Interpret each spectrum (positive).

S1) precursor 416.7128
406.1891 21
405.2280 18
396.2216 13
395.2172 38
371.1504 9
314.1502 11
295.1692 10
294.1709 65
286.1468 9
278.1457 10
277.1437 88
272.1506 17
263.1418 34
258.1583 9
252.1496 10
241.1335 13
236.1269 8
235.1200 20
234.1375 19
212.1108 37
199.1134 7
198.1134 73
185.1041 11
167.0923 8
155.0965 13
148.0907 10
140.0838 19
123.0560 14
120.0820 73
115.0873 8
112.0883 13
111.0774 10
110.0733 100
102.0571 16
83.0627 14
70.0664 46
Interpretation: Fragments with one fitting formula: 120.0820 C8H10N+, 115.0873 C5H11N2O+, 70.0664 C4H8N+. Commonly read as 120.0820 (phenylalanine immonium), 70.0664 (proline immonium), though other structures fit. No formula scored well. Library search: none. Observed at 205 s.

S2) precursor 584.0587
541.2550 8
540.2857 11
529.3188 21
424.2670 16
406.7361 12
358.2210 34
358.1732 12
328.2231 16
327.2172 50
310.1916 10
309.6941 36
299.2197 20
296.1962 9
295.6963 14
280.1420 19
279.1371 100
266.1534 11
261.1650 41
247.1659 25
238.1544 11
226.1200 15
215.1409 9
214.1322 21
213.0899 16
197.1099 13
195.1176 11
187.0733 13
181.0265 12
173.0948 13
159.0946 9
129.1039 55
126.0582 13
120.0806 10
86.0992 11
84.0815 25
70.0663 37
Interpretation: Fragments with one fitting formula: 129.1039 C6H13N2O+, 84.0815 C5H10N+, 70.0663 C4H8N+. Commonly read as 84.0815 (lysine or pipecolate immonium), 70.0663 (proline immonium), though other structures fit. No formula scored well. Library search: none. Observed at 205 s.

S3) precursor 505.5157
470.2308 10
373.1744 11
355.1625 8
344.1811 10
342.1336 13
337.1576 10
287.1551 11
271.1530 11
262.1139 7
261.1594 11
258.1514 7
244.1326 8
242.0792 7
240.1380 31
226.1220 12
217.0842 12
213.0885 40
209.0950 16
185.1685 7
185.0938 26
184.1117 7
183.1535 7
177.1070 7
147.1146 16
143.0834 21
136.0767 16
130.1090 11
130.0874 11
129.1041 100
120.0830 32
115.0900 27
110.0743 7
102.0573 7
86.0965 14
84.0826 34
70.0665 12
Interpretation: Fragments with one fitting formula: 130.0874 C6H12NO2+, 86.0965 C5H12N+, 70.0665 C4H8N+. No formula scored well. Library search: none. Observed at 206 s.

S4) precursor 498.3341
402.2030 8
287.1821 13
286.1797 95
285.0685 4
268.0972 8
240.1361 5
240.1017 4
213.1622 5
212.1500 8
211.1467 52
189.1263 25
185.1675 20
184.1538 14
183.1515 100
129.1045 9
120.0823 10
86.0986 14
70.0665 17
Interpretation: Fragments with one fitting formula: 120.0823 C8H10N+, 70.0665 C4H8N+. Commonly read as 70.0665 (proline immonium), though other structures fit. No formula scored well. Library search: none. Observed at 204 s.

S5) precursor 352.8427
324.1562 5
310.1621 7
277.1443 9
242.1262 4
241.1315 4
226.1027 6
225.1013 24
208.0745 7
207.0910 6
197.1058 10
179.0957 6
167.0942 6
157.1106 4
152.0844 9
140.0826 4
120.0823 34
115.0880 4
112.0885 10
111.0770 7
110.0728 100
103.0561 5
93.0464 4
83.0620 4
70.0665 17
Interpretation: Fragments with one fitting formula: 120.0823 C8H10N+, 70.0665 C4H8N+. Commonly read as 120.0823 (phenylalanine immonium), 70.0665 (proline immonium), though other structures fit. No formula scored well. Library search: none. Observed at 202 s.

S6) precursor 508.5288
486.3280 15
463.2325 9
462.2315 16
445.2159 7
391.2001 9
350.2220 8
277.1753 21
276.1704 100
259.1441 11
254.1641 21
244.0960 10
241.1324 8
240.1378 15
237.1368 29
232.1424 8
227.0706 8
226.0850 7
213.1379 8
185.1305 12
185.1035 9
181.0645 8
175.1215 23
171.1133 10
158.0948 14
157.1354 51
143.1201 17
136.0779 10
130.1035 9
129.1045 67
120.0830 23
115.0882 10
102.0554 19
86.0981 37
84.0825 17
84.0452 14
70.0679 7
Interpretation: Fragments with one fitting formula: 115.0882 C5H11N2O+, 102.0554 C4H8NO2+, 84.0452 C4H6NO+. No formula scored well. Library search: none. Observed at 204 s.

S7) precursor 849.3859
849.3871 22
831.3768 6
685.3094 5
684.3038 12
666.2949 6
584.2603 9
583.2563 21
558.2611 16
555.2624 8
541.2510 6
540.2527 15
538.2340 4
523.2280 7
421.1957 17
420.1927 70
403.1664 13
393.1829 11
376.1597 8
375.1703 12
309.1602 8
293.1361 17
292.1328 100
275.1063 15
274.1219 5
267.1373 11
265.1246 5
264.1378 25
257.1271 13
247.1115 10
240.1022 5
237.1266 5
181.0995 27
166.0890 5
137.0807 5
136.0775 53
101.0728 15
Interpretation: C41H53N8O12+; most likely C41H52N8O12 as [M+H]+. No structure assigned. This scan alone may not settle the call. Observed at 207 s.
Assigned peaks: 240.1022 C15H14NO2+; 265.1246 C18H17O2+; 831.3768 C41H51N8O11+ loss of H2O; 849.3871 C41H53N8O12+ (precursor)
Structure candidates for C41H52N8O12 [M+H]+, most likely first: CC(O)C(NC(=O)C(Cc1ccc(O)cc1)NC(=O)C(CCC(N)=O)NC(=O)C(CCC(N)=O)NC(=O)C(N)Cc1ccc(O)cc1)C(=O)NC(Cc1ccccc1)C(=O)O (in silico) (0.13); something else (0.87)

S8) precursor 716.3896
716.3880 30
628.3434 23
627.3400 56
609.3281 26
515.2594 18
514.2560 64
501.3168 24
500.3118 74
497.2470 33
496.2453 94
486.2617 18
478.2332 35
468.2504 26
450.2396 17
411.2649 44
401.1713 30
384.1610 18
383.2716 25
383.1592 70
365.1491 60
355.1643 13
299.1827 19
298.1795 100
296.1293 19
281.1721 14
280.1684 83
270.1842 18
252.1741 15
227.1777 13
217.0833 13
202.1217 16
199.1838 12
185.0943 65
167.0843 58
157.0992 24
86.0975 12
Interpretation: C31H54N7O12+; most likely C31H53N7O12 as [M+H]+. No structure assigned. This scan alone may not settle the call. Observed at 202 s.
Assigned peaks: 86.0975 C5H12N+; 185.0943 C11H11N3+•; 227.1777 C12H23N2O2+; 252.1741 C18H22N+; 296.1293 C18H18NO3+; 383.2716 C24H35N2O2+; 401.1713 C16H25N4O8+; 468.2504 C21H34N5O7+; 496.2453 C22H34N5O8+; 514.2560 C22H36N5O9+; 609.3281 C28H45N6O9+; 627.3400 C28H47N6O10+ loss of C3H7NO2; 716.3880 C31H54N7O12+ (precursor)

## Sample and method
Source: Homo sapiens
MS platform: maXis
This injection: treatment: before tooth brushing; time: time point 8; extract: methanol; material: saliva
Project: SEED - Saliva Metabolomics
